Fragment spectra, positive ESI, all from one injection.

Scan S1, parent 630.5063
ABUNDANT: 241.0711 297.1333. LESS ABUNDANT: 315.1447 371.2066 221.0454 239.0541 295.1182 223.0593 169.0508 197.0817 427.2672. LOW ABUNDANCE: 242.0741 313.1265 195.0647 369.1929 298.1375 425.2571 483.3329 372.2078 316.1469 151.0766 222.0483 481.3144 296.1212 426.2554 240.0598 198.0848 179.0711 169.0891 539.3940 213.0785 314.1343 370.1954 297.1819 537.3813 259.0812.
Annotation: Tentative composition C39H68NO5+. This scan alone may not settle the call. Retention 998 s.

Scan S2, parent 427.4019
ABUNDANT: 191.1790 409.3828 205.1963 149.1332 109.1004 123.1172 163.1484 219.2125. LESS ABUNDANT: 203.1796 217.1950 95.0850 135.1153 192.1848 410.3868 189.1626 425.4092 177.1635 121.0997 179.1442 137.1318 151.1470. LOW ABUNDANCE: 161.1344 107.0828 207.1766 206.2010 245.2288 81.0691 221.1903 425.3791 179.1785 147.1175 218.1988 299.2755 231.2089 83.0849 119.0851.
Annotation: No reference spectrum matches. No confident formula. Small ions: 163.1484 C12H19+, 123.1172 C9H15+, 83.0849 C6H11+. Retention 999 s.

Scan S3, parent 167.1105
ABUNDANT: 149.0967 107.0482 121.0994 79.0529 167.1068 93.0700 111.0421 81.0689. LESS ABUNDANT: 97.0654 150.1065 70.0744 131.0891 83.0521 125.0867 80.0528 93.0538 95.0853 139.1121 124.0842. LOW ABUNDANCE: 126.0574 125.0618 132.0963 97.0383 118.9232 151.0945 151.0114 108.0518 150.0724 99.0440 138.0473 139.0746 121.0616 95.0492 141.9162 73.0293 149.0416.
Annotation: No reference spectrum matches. No confident formula. Neutral losses: 2 H2O to 131.0891. Retention 1002 s.

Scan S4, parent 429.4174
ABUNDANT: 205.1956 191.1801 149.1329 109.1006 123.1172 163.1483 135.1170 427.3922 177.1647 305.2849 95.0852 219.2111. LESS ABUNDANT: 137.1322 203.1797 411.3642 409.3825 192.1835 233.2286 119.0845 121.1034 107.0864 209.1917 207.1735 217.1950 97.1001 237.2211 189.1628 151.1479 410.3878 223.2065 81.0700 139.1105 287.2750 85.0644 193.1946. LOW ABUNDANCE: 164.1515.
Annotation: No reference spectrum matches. Candidate ion formulas, none certain: C29H53N2+ (score 0.09, explains 76%). Small ions: 163.1483 C12H19+, 123.1172 C9H15+, 107.0864 C8H11+, 97.1001 C7H13+. Retention 1006 s.

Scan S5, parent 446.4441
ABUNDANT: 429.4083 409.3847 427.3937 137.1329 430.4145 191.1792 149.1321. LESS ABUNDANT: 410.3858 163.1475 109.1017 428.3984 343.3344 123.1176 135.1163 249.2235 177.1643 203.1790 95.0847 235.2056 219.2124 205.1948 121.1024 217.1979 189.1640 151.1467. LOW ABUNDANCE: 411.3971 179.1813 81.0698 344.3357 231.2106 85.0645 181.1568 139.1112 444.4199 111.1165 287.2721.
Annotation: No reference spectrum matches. No confident formula. Small ions: 137.1329 C10H17+, 123.1176 C9H15+, 121.1024 C9H13+, 111.1165 C8H15+, 109.1017 C8H13+. Retention 1011 s.

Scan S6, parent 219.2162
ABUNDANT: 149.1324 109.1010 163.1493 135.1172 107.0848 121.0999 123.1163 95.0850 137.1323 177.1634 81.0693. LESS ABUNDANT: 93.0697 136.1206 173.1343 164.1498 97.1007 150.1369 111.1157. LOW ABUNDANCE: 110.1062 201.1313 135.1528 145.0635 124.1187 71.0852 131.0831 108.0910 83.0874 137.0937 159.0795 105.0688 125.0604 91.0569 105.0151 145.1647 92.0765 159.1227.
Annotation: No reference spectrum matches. No confident formula. Retention 1017 s.

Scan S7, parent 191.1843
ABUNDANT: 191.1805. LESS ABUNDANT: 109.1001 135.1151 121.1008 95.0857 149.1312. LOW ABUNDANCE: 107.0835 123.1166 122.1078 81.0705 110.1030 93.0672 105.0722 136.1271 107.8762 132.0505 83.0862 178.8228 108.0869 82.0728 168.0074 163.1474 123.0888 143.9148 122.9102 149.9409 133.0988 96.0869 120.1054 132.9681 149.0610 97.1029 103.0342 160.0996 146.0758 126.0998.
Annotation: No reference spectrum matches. No confident formula. Retention 1019 s.

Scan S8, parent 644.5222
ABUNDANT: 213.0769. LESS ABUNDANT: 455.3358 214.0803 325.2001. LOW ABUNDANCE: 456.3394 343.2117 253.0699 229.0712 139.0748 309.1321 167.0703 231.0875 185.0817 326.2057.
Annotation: Tentative composition C40H70NO5+. This scan alone may not settle the call. Retention 1021 s.
Peak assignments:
  139.0748 C8H11O2+
  213.0769 C10H13O5+
  325.2001 C18H29O5+

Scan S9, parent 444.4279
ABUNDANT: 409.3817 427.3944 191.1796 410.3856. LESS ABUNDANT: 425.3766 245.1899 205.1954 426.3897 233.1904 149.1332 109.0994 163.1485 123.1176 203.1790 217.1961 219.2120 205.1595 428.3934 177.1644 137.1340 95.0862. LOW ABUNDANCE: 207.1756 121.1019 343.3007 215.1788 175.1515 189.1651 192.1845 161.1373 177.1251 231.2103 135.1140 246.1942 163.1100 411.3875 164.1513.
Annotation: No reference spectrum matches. No confident formula. Small ions: 163.1485 C12H19+, 137.1340 C10H17+, 123.1176 C9H15+, 121.1019 C9H13+, 95.0862 C7H11+. Retention 1026 s.

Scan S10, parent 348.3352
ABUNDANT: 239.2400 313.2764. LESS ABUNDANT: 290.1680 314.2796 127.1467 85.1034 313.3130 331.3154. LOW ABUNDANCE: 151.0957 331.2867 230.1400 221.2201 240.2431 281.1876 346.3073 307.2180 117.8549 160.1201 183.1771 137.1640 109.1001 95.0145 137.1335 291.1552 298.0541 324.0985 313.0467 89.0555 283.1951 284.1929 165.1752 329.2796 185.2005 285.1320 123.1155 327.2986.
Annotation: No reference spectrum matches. No confident formula. Small ions: 137.1335 C10H17+, 127.1467 C9H19+. Retention 1035 s.

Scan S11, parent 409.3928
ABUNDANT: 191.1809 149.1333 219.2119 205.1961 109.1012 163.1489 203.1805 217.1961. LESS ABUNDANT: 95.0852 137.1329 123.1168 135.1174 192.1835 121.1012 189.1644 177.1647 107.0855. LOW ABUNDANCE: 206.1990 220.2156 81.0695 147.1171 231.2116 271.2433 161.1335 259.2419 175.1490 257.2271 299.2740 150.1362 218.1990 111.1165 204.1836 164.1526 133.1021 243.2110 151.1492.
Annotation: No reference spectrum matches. No confident formula. Small ions: 163.1489 C12H19+, 137.1329 C10H17+, 135.1174 C10H15+, 111.1165 C8H15+. Retention 1037 s.

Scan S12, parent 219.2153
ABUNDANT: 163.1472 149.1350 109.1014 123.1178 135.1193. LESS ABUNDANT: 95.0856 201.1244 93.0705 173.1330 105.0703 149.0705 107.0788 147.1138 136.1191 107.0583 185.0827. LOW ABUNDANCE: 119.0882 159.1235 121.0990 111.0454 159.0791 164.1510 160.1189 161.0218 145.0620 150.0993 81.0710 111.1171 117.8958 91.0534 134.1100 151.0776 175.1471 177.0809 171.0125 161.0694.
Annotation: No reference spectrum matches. No confident formula. Retention 1041 s.

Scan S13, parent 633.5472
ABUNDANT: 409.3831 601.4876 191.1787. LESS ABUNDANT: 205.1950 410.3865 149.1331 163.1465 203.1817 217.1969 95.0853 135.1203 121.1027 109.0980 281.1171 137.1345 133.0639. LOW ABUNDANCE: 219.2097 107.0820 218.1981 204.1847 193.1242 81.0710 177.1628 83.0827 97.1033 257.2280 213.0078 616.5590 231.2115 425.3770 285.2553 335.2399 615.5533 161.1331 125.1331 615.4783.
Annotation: Tentative composition C40H73O5+. This scan alone may not settle the call. Much of the strong signal is not assigned to this ion. Retention 1042 s.

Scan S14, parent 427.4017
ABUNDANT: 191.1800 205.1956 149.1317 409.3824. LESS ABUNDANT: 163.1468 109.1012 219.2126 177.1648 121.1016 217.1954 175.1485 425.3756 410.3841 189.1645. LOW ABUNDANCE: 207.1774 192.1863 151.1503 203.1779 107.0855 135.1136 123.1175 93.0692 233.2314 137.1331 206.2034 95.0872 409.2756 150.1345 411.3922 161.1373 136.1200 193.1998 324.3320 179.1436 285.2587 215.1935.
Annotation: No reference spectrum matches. Candidate ion formulas, none certain: C29H51N2+ (score 0.11, explains 75%). Small ions: 137.1331 C10H17+, 123.1175 C9H15+, 121.1016 C9H13+, 95.0872 C7H11+. Retention 1048 s.

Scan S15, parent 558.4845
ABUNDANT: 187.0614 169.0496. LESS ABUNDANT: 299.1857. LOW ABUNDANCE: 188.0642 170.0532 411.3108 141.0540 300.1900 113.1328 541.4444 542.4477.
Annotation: Tentative composition C34H65NNaO3+. Another ion of the same compound would help confirm this. Retention 1049 s.

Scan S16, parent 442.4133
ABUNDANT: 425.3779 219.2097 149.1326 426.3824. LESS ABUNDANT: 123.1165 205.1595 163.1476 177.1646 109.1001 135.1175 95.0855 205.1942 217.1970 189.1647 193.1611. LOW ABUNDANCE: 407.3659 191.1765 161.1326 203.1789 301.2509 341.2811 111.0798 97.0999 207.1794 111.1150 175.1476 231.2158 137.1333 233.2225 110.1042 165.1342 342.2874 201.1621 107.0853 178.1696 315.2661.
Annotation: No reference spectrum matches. No confident formula. Small ions: 137.1333 C10H17+, 135.1175 C10H15+, 111.1150 C8H15+, 97.0999 C7H13+. Retention 1052 s.

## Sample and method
Sample origin: Euphorbia horrida
Mass spectrometer: Maxis II q-TOF
Preparation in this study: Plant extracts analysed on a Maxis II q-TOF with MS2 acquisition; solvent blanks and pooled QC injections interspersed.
Study: Various plant parts
Tags: Euphorbia, LC-MS
Accession: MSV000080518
